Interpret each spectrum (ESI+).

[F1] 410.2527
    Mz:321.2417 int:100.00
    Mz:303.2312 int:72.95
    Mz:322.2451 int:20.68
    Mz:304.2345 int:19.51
Tentative composition C22H36NO6+.
Peaks: 303.2312 C20H31O2+; 321.2417 C20H33O3+ loss of C2H3NO3

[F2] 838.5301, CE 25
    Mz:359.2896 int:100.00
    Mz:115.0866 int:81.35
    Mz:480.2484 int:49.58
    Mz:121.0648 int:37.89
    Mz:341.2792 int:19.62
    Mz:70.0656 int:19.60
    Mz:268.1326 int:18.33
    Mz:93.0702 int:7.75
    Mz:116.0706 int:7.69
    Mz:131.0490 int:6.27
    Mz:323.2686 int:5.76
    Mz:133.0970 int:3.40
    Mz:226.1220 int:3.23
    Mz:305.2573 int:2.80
Small ions: 131.0490 C9H7O+, 121.0648 C8H9O+, 116.0706 C5H10NO2+, 115.0866 C5H11N2O+, 93.0702 C7H9+.

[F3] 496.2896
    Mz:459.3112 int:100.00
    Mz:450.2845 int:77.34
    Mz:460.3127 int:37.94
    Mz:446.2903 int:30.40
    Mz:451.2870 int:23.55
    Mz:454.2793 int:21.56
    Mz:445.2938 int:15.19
Tentative composition C26H42NO8+. This scan alone may not settle the call. Much of the strong signal is not assigned to this ion.

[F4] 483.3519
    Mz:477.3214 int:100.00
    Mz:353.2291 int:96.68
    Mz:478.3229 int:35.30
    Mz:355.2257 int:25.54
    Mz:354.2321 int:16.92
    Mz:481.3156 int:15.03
Ion formula C24H51O9+; adduct and structure open. This scan alone may not settle the call. Much of the strong signal is not assigned to this ion.

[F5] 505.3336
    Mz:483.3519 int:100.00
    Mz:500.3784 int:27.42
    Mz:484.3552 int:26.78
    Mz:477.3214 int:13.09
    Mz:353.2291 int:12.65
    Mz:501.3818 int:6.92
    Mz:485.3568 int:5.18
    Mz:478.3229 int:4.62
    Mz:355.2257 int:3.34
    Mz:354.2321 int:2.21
Ion formula C24H50NaO9+; adduct and structure open. Another ion of the same compound would help confirm this. Much of the strong signal is not assigned to this ion.

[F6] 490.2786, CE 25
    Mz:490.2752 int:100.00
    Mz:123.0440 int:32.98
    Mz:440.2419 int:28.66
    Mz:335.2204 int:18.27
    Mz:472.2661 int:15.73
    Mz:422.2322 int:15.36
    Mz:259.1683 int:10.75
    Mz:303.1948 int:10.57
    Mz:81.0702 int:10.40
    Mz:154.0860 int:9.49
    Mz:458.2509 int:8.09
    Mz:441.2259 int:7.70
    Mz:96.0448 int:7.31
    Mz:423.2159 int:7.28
Small ions: 154.0860 C8H12NO2+, 123.0440 C7H7O2+, 96.0448 C5H6NO+, 81.0702 C6H9+.

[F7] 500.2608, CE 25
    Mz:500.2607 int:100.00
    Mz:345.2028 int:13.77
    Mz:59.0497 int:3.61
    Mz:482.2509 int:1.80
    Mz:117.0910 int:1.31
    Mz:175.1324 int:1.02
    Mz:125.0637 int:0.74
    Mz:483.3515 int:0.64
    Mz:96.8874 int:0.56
Mass differences fit H2O to 482.2509. Small ions: 117.0910 C6H13O2+.

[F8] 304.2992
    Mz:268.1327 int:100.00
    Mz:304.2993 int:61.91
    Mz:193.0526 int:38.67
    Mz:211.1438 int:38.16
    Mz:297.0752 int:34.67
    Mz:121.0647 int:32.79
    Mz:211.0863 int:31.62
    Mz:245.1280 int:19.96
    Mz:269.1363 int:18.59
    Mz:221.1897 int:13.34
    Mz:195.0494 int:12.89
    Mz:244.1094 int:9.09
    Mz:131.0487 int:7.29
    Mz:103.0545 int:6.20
Ion formula C21H38N+; adduct and structure open. This scan alone may not settle the call. Much of the strong signal is not assigned to this ion.
